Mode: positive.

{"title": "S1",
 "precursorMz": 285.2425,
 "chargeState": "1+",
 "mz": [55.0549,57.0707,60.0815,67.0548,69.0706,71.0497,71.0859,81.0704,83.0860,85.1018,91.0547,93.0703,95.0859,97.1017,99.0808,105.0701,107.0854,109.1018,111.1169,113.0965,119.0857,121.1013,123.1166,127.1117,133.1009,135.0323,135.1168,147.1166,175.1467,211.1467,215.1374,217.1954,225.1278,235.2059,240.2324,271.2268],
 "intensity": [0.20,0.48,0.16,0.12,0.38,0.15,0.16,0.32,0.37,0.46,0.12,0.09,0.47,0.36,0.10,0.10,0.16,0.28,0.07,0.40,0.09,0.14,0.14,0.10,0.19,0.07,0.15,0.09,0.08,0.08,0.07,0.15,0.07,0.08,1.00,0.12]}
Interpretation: Ion C17H33O3+, likely [M+H]+ of C17H32O3; structure open. It comes off at 10.6 min.
Assigned peaks: m/z 55.0549 C4H7+; m/z 57.0707 C4H9+; m/z 67.0548 C5H7+; m/z 69.0706 C5H9+; m/z 71.0497 C4H7O+; m/z 71.0859 C5H11+; m/z 81.0704 C6H9+; m/z 83.0860 C6H11+; m/z 85.1018 C6H13+; m/z 91.0547 C7H7+; m/z 93.0703 C7H9+; m/z 95.0859 C7H11+; m/z 97.1017 C7H13+; m/z 99.0808 C6H11O+; m/z 105.0701 C8H9+; m/z 107.0854 C8H11+; m/z 109.1018 C8H13+; m/z 111.1169 C8H15+; m/z 113.0965 C7H13O+; m/z 119.0857 C9H11+; m/z 121.1013 C9H13+; m/z 123.1166 C9H15+; m/z 127.1117 C8H15O+; m/z 133.1009 C10H13+; m/z 135.1168 C10H15+; m/z 147.1166 C11H15+; m/z 217.1954 C16H25+ loss of CH8O3; m/z 235.2059 C16H27O+ loss of CH6O2; m/z 271.2268 C16H31O3+ loss of CH2

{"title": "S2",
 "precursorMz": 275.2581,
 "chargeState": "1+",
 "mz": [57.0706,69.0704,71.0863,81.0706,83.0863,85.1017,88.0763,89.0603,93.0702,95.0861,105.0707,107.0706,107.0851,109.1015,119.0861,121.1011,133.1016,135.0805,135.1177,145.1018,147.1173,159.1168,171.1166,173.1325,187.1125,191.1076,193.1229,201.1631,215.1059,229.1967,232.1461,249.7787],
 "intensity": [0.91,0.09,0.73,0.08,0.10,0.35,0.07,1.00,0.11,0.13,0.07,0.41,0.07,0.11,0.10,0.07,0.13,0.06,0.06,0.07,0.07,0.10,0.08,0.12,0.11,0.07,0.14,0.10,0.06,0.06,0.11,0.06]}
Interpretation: [M+H]+ of C16H34O3; probably 2-(2-dodecoxyethoxy)ethanol, CCCCCCCCCCCCOCCOCCO or a near isomer. It comes off at 10.6 min.
Ranked candidates for C16H34O3 [M+H]+: 2-(2-dodecoxyethoxy)ethanol, CCCCCCCCCCCCOCCOCCO: 72%; something else: 28%
Assigned peaks: m/z 57.0706 C4H9+; m/z 69.0704 C5H9+; m/z 71.0863 C5H11+; m/z 81.0706 C6H9+; m/z 83.0863 C6H11+; m/z 85.1017 C6H13+; m/z 93.0702 C7H9+; m/z 95.0861 C7H11+; m/z 107.0706 C4H11O3+; m/z 107.0851 C8H11+; m/z 109.1015 C8H13+; m/z 121.1011 C9H13+; m/z 135.1177 C10H15+

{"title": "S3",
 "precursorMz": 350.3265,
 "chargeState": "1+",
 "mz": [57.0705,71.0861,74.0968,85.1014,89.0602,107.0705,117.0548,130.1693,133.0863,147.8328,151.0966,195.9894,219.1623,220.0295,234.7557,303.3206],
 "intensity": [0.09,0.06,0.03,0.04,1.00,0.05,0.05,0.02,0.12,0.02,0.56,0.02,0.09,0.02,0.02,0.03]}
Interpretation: Tentatively 2-[2-(2-tridecoxyethoxy)ethoxy]ethanol, CCCCCCCCCCCCCOCCOCCOCCO or a related isomer (C19H40O4, [M+NH4]+). It comes off at 10.7 min.
Ranked candidates for C19H40O4 [M+NH4]+: 2-[2-(2-tridecoxyethoxy)ethoxy]ethanol, CCCCCCCCCCCCCOCCOCCOCCO: 56%; 2-[2-[2-(11-methyldodecoxy)ethoxy]ethoxy]ethanol, CC(C)CCCCCCCCCCOCCOCCOCCO: 7%; something else: 37%
Assigned peaks: m/z 57.0705 C4H9+; m/z 71.0861 C5H11+; m/z 107.0705 C4H11O3+; m/z 117.0548 C5H9O3+; m/z 151.0966 C6H15O4+

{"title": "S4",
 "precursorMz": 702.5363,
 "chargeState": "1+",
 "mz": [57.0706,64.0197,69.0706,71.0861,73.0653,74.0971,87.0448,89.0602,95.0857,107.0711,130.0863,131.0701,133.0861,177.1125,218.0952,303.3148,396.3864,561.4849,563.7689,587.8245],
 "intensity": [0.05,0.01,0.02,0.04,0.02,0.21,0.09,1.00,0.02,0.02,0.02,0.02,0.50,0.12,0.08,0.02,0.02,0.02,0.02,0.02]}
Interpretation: Ion formula probably C35H76NO12+. It comes off at 10.6 min.
Assigned peaks: m/z 57.0706 C4H9+; m/z 87.0448 C4H7O2+; m/z 89.0602 C4H9O2+; m/z 133.0861 C6H13O3+; m/z 177.1125 C8H17O4+

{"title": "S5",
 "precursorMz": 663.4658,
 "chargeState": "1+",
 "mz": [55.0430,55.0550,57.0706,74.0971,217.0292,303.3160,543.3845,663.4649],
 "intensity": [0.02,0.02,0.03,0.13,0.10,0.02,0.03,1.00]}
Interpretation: Composition C33H68NaO11+; not identified further. Another ion of the same compound would help confirm this. It comes off at 10.6 min.

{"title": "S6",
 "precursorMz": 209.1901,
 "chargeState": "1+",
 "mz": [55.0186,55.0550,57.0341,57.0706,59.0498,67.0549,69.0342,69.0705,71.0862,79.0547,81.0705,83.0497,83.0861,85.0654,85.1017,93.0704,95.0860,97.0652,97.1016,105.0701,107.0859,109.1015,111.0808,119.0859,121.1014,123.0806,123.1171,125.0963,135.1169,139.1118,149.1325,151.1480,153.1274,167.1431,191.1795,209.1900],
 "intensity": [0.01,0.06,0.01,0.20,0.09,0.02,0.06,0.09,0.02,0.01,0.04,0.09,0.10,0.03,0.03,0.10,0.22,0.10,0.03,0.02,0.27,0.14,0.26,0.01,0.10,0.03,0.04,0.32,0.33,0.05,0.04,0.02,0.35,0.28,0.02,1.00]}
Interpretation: Composition C14H25O+; not identified further. It comes off at 10.5 min.
Ranked candidates for C14H26O2 [M+H-H2O]+: 2,4,7,9-Tetramethyl-5-decyne-4,7-diol, CC(C)CC(C)(O)C#CC(C)(O)CC(C)C: 30%; something else: 70%
Assigned peaks: m/z 55.0186 C3H3O+; m/z 55.0550 C4H7+; m/z 57.0706 C4H9+; m/z 59.0498 C3H7O+; m/z 67.0549 C5H7+; m/z 69.0342 C4H5O+; m/z 69.0705 C5H9+; m/z 71.0862 C5H11+; m/z 79.0547 C6H7+; m/z 81.0705 C6H9+; m/z 83.0497 C5H7O+; m/z 83.0861 C6H11+; m/z 85.0654 C5H9O+; m/z 85.1017 C6H13+; m/z 93.0704 C7H9+; m/z 95.0860 C7H11+; m/z 97.0652 C6H9O+; m/z 97.1016 C7H13+; m/z 105.0701 C8H9+; m/z 107.0859 C8H11+; m/z 109.1015 C8H13+; m/z 111.0808 C7H11O+ loss of C7H14; m/z 121.1014 C9H13+ loss of C5H12O; m/z 123.0806 C8H11O+ loss of C6H14; m/z 123.1171 C9H15+ loss of C5H10O; m/z 125.0963 C8H13O+ loss of C6H12; m/z 135.1169 C10H15+ loss of C4H10O; m/z 139.1118 C9H15O+ loss of C5H10; m/z 149.1325 C11H17+ loss of C3H8O; m/z 151.1480 C11H19+ loss of C3H6O; m/z 153.1274 C10H17O+ loss of C4H8; m/z 167.1431 C11H19O+ loss of C3H6; m/z 191.1795 C14H23+ loss of H2O; m/z 209.1900 C14H25O+ precursor

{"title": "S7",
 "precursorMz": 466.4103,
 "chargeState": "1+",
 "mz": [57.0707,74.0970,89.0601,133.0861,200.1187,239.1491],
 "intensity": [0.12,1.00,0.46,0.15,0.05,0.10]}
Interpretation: Ion formula probably C25H56NO6+. It comes off at 10.7 min.
Assigned peaks: m/z 57.0707 C4H9+; m/z 239.1491 C10H23O6+

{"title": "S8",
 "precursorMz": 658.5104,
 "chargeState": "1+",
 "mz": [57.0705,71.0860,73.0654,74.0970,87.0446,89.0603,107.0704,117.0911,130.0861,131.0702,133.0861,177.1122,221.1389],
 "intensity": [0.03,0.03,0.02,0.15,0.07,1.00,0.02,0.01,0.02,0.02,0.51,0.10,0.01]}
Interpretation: Ion C33H72NO11+, likely [M+NH4]+ of C33H68O11; structure open. Likely class: Organooxygen compounds. It comes off at 10.6 min.
Ranked candidates for C33H68O11 [M+NH4]+: C13-Alcohol-10-ethoxylate, CCCCCCCCCCCCCOCCOCCOCCOCCOCCOCCOCCOCCOCCOCCO: 23%; CCCCCCCCCCCC(C)OCCOCCOCCOCCOCCOCCOCCOCCOCCOCCO: 20%; CC(C)CCCCCCCCCCOCCOCCOCCOCCOCCOCCOCCOCCOCCOCCO: 5%; something else: 52%
Assigned peaks: m/z 87.0446 C4H7O2+; m/z 89.0603 C4H9O2+; m/z 133.0861 C6H13O3+; m/z 177.1122 C8H17O4+

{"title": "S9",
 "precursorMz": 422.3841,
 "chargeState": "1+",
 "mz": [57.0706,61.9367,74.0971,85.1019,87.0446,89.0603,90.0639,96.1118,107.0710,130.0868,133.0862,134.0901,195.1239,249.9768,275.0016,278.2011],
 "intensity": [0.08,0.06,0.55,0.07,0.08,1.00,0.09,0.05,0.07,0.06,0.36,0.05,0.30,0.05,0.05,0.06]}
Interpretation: Ion formula probably C23H52NO5+. It comes off at 10.7 min.
Assigned peaks: m/z 57.0706 C4H9+; m/z 85.1019 C6H13+; m/z 87.0446 C4H7O2+; m/z 107.0710 C4H11O3+; m/z 195.1239 C8H19O5+

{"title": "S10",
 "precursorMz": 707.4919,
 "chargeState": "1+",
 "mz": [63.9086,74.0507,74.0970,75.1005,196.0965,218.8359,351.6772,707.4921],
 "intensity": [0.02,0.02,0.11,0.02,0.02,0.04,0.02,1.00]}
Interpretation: Ion formula probably C35H72NaO12+. Another ion of the same compound would help confirm this. It comes off at 10.6 min.

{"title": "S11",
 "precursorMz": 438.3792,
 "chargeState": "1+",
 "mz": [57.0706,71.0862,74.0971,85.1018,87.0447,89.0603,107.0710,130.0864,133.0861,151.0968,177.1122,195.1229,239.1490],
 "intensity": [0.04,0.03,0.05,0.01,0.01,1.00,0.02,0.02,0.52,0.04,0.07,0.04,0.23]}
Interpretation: Ion C23H52NO6+, likely [M+NH4]+ of C23H48O6; structure open. It comes off at 10.6 min.
Ranked candidates for C23H48O6 [M+NH4]+: 2-[2-[2-[2-(2-tridecoxyethoxy)ethoxy]ethoxy]ethoxy]ethanol, CCCCCCCCCCCCCOCCOCCOCCOCCOCCO: 20%; CCCCCCCCCCCC(C)OCCOCCOCCOCCOCCO (in silico): 11%; something else: 69%
Assigned peaks: m/z 151.0968 C6H15O4+; m/z 239.1490 C10H23O6+

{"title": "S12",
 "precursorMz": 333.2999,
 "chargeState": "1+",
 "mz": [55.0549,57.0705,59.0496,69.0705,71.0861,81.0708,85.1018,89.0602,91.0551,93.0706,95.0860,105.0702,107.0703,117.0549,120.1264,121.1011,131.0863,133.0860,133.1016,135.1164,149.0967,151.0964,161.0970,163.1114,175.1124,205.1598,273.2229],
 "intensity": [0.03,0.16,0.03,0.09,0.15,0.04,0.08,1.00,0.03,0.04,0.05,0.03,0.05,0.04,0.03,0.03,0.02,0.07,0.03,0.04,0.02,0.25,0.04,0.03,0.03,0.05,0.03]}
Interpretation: Tentatively 2-[2-(2-tridecoxyethoxy)ethoxy]ethanol, CCCCCCCCCCCCCOCCOCCOCCO or a related isomer (C19H40O4, [M+H]+). It comes off at 10.7 min.
Ranked candidates for C19H40O4 [M+H]+: 2-[2-(2-tridecoxyethoxy)ethoxy]ethanol, CCCCCCCCCCCCCOCCOCCOCCO: 61%; 2-[2-[2-(11-methyldodecoxy)ethoxy]ethoxy]ethanol, CC(C)CCCCCCCCCCOCCOCCOCCO: 4%; something else: 35%
Assigned peaks: m/z 57.0705 C4H9+; m/z 69.0705 C5H9+; m/z 71.0861 C5H11+; m/z 85.1018 C6H13+; m/z 93.0706 C7H9+; m/z 95.0860 C7H11+; m/z 107.0703 C4H11O3+; m/z 151.0964 C6H15O4+

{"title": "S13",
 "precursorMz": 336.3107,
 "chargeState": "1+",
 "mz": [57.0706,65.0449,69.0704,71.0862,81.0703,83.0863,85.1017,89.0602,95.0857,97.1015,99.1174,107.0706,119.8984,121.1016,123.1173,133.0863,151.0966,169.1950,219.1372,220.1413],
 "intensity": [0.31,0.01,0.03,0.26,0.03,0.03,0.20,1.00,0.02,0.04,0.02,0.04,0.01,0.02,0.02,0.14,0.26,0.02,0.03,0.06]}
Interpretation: [M+NH4]+ of C18H38O4; probably Triethylene Glycol Monododecyl Ether, CCCCCCCCCCCCOCCOCCOCCO or a near isomer. It comes off at 10.5 min.
Ranked candidates for C18H38O4 [M+NH4]+: Triethylene Glycol Monododecyl Ether, CCCCCCCCCCCCOCCOCCOCCO: 78%; 2-[2-[2-(10-methylundecoxy)ethoxy]ethoxy]ethanol, CC(C)CCCCCCCCCOCCOCCOCCO: 3%; something else: 19%
Assigned peaks: m/z 57.0706 C4H9+; m/z 71.0862 C5H11+; m/z 85.1017 C6H13+; m/z 107.0706 C4H11O3+; m/z 151.0966 C6H15O4+

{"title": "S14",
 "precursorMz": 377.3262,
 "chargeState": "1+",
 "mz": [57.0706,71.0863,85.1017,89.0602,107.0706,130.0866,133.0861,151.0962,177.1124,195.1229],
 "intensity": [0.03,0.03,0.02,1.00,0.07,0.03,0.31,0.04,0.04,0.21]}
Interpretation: Tentatively 2-[2-[2-(2-tridecoxyethoxy)ethoxy]ethoxy]ethanol, CCCCCCCCCCCCCOCCOCCOCCOCCO or a related isomer (C21H44O5, [M+H]+). It comes off at 10.7 min.
Ranked candidates for C21H44O5 [M+H]+: 2-[2-[2-(2-tridecoxyethoxy)ethoxy]ethoxy]ethanol, CCCCCCCCCCCCCOCCOCCOCCOCCO: 58%; something else: 42%
Assigned peaks: m/z 107.0706 C4H11O3+; m/z 151.0962 C6H15O4+; m/z 195.1229 C8H19O5+

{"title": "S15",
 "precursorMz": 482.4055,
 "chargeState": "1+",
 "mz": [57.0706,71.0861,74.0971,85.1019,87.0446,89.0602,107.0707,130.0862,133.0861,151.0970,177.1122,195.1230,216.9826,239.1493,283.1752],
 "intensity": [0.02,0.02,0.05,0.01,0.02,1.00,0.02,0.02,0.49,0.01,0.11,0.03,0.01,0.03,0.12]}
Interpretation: Ion C25H56NO7+, likely [M+NH4]+ of C25H52O7; structure open. It comes off at 10.6 min.
Ranked candidates for C25H52O7 [M+NH4]+: CCCCCCCCCCCCCOCCOCCOCCOCCOCCOCCO: 27%; CCCCCCCCCCCC(C)OCCOCCOCCOCCOCCOCCO (in silico): 8%; something else: 65%
Assigned peaks: m/z 283.1752 C12H27O7+

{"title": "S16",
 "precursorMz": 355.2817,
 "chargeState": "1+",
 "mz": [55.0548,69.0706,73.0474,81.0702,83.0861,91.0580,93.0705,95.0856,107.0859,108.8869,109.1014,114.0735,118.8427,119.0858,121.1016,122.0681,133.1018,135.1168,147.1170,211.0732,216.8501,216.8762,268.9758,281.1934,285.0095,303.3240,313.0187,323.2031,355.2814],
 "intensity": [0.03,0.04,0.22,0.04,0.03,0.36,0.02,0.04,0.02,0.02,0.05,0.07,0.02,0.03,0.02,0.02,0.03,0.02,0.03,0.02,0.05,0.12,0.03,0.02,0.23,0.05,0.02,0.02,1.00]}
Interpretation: Likely siloxane background ion. A better scan would help confirm this. It comes off at 10.6 min.

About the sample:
Source given for the study: environmental samples
Mass spectrometer: Q Exactive HF
Preparation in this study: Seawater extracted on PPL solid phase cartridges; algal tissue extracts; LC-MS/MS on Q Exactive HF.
This injection: material: seawater dissolved organic matter; water position: Benthos; extract: PPL solid phase extraction; setting: kelp forest site 1
Title: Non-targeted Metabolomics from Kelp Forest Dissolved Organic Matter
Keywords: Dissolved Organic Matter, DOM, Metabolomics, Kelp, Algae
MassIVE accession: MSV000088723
